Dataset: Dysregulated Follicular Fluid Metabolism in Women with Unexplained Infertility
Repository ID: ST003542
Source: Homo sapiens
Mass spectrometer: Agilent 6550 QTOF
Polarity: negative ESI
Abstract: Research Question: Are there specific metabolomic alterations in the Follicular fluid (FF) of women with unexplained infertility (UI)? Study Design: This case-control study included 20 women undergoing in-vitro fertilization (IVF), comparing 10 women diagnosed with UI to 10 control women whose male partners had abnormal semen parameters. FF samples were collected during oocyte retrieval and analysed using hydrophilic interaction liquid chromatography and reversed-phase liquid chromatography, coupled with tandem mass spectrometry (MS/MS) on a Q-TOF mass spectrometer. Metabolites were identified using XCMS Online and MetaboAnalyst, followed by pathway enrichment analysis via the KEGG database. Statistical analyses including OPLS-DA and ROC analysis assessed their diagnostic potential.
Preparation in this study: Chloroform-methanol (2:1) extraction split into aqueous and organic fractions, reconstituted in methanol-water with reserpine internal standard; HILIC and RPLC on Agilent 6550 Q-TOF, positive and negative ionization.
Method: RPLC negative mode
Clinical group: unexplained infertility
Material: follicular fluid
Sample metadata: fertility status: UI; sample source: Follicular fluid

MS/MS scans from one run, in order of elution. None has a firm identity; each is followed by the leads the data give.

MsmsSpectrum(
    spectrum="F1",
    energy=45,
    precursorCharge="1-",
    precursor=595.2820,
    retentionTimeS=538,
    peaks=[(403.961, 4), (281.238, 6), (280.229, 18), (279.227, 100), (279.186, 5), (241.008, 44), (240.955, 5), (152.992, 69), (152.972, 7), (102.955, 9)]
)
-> The ion is C27H48O12P-.

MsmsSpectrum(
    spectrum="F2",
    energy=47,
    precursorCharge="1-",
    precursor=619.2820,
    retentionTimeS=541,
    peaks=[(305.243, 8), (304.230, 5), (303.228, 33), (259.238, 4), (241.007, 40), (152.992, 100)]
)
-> The ion is C29H48O12P-. A better scan would help confirm this. Some main peaks are unassigned, so the spectrum may be mixed.

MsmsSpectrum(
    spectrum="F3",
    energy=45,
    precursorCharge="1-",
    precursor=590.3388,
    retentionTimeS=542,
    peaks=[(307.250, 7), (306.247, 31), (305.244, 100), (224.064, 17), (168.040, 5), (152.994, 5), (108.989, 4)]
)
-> Ion formula probably C29H53NO9P-. A better scan would help confirm this. Some main peaks are unassigned, so the spectrum may be mixed.

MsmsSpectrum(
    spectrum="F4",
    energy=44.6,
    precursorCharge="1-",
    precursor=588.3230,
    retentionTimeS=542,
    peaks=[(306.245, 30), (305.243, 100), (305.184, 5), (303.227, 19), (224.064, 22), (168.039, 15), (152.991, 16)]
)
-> Ion formula probably C27H52NNaO9P-. This ion alone may not settle the call. Confidence 0.82.
Fragment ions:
  305.243 C18H34NaO2-
  305.184 C13H31NaO4P-
  303.227 C18H32NaO2-
  224.064 C5H16NNaO5P-
  152.991 CH7NaO5P-

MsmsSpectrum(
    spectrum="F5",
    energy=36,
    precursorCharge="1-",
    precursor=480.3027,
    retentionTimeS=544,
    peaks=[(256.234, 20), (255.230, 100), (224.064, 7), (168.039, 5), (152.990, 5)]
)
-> Ion C23H47NO7P-, likely [M-H]- of C23H48NO7P; structure open. Likely class: Glycerophospholipids. Confidence 0.83.
Fragment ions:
  255.230 C16H31O2-
Possible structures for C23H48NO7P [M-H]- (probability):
  CCCCCCCCCCCCCCCC(=O)OCC(O)COP(=O)(O)OCCN(C)C (0.26)
  CCCCCCCCCCCCCCCC(=O)OC(COCC)COP(=O)(O)OCCN (0.05)
  not listed (0.69)

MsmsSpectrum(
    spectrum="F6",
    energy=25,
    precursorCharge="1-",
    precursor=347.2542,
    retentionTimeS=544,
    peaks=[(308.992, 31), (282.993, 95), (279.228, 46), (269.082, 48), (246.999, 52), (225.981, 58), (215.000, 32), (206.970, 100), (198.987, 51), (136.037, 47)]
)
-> Ion formula probably C22H35O3-. A better scan would help confirm this. Some main peaks are unassigned, so the spectrum may be mixed.

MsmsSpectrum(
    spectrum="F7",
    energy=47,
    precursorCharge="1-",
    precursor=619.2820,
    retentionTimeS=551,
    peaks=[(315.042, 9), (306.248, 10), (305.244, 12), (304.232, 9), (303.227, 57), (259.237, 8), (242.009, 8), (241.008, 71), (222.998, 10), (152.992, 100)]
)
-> The ion is C29H48O12P-. A better scan would help confirm this.

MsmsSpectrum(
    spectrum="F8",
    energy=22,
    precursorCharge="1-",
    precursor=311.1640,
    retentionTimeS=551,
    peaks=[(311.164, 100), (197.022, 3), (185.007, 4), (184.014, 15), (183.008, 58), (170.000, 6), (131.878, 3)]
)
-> Tentative formulas, best first: C20H23O3-, score 0.76. If right, neutral C20H24O3, [M-H]-. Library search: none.

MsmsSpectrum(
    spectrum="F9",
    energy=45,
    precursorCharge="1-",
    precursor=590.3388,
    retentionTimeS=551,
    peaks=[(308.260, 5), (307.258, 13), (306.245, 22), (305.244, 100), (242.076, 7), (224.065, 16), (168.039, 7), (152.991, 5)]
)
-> Ion formula probably C29H53NO9P-. Some main peaks are unassigned, so the spectrum may be mixed.

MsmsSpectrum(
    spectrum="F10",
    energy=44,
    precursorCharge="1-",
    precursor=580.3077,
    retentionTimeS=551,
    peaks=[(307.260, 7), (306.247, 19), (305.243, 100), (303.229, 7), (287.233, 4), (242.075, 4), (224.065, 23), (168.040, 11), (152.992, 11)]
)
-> Formula: undetermined. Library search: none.

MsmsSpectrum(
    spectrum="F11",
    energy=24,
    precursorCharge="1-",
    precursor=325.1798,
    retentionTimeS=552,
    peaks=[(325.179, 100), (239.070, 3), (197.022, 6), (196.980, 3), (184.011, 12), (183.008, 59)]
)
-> Reads as iron adduct ion (FeC12H33N2O4-). Confidence 0.54.

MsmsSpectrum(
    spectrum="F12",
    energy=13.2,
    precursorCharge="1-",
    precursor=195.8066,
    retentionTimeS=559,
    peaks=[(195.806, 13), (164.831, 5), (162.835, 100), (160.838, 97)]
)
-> Reads as inorganic or metal-containing ion. Confidence 0.80.

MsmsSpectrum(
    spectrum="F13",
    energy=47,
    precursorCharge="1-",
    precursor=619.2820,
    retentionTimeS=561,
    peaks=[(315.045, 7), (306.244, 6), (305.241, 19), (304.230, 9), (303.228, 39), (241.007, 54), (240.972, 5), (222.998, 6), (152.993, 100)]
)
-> The ion is C29H48O12P-. A better scan would help confirm this. Some main peaks are unassigned, so the spectrum may be mixed.

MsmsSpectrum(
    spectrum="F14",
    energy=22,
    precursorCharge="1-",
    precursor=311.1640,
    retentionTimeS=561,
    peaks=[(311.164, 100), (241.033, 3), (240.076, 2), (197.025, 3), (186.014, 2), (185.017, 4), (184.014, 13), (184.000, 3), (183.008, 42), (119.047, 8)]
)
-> Tentative formulas, best first: C20H23O3-, score 0.78. If right, neutral C20H24O3, [M-H]-. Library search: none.

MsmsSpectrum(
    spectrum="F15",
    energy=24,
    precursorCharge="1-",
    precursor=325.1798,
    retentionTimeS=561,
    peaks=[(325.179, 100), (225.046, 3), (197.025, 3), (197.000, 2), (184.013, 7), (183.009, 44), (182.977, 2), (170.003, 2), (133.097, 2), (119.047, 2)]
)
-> Reads as iron adduct ion (FeC12H33N2O4-). Confidence 0.54.

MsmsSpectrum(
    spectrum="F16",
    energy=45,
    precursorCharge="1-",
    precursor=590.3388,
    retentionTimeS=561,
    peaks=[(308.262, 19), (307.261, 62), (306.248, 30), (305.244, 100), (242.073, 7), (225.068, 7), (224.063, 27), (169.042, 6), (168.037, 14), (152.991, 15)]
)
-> Ion formula probably C29H53NO9P-.

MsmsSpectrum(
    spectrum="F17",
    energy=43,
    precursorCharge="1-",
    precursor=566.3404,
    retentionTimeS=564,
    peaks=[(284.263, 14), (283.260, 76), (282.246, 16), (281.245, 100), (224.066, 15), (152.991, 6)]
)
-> Ion formula probably C27H53NO9P-. The call may need more than this one scan. Some main peaks are unassigned, so the spectrum may be mixed.

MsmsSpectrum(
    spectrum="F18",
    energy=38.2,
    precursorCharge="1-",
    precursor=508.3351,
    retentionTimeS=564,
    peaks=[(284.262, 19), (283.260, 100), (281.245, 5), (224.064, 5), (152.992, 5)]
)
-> Ion formula probably C25H51NO7P-. This ion alone may not settle the call.

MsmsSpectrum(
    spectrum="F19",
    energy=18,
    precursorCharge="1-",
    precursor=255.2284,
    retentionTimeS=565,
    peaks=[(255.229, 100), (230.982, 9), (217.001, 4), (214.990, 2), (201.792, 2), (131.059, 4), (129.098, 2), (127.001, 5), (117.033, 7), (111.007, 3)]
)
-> Formula: undetermined. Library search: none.

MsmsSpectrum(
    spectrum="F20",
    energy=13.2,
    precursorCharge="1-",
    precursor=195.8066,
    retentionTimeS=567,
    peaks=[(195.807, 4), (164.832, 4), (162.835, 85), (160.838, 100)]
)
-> Reads as inorganic or metal-containing ion. Confidence 0.80.

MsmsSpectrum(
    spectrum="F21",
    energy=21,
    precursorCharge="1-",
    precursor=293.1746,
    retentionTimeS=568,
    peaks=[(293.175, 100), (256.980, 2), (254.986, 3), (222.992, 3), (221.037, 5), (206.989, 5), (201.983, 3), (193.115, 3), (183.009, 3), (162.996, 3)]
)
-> Ion formula probably C17H25O4-. A better scan would help confirm this.

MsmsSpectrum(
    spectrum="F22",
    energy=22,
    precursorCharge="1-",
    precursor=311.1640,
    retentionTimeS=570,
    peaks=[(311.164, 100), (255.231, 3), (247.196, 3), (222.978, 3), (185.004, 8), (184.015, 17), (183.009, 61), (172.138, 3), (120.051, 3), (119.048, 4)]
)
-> Formula: undetermined. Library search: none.

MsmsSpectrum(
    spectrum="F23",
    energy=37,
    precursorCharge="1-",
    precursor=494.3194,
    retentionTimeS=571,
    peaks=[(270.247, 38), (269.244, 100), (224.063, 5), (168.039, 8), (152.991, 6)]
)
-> The ion is C24H49NO7P-. A better scan would help confirm this. Some main peaks are unassigned, so the spectrum may be mixed.

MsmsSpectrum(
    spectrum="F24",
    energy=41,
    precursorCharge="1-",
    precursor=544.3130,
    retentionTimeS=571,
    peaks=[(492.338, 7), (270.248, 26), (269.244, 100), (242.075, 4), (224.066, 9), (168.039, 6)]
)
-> Ion formula probably C25H52ClNO7P-. This ion alone may not settle the call. Some main peaks are unassigned, so the spectrum may be mixed.

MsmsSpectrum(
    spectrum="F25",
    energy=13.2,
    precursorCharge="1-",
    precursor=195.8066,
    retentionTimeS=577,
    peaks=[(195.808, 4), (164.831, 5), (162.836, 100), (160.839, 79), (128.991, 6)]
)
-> Reads as inorganic or metal-containing ion. Confidence 0.80.

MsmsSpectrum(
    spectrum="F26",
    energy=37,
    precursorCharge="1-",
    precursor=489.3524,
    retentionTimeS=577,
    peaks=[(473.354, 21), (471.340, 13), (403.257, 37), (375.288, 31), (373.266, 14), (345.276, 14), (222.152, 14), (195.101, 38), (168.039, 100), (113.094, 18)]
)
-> Precursor loses H2O to 471.340. Formula: undetermined. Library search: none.

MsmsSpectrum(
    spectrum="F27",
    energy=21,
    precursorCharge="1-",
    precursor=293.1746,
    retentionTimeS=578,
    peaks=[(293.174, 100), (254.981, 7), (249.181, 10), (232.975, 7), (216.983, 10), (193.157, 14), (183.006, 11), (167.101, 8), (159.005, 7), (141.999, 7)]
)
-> Ion formula probably C17H25O4-.

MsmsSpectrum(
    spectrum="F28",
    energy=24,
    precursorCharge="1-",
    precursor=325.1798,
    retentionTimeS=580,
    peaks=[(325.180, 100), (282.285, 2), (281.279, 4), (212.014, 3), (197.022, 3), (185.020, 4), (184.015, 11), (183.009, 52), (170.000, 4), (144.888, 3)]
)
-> Reads as iron adduct ion (FeC12H33N2O4-). Confidence 0.54.

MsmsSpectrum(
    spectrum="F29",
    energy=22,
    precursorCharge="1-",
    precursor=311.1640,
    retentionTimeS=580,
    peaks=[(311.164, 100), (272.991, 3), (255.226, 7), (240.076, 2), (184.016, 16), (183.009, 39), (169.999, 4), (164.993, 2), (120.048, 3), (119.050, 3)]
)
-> Ion formula probably C20H23O3-. A better scan would help confirm this.

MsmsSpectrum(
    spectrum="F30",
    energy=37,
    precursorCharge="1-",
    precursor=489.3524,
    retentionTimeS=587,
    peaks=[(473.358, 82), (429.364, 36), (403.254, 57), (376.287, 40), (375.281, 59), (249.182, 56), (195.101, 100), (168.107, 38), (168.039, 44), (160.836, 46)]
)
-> Ion formula probably C28H50NaO5-. This ion alone may not settle the call. Some main peaks are unassigned, so the spectrum may be mixed.

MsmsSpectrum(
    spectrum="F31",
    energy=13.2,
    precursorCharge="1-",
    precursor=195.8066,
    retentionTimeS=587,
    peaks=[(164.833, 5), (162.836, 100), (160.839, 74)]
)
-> Reads as inorganic or metal-containing ion. Confidence 0.80.

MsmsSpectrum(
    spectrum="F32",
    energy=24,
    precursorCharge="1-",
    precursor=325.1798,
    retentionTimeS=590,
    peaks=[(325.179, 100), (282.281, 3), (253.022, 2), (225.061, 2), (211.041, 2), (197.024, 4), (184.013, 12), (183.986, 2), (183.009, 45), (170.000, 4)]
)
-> Ion formula probably C18H29O3S-. A better scan would help confirm this.

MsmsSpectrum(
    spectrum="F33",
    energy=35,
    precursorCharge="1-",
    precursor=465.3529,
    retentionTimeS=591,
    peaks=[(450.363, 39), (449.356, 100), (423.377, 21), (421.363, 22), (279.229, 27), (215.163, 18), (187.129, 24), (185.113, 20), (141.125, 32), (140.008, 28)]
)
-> Ion formula probably C28H49O5-. A better scan would help confirm this. Some main peaks are unassigned, so the spectrum may be mixed.

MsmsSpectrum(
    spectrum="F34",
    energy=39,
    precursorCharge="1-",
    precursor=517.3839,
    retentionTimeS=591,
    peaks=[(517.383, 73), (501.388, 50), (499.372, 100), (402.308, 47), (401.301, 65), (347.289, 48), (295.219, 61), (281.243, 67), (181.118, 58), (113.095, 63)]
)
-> Precursor loses H2O to 499.372. Formula: undetermined. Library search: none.
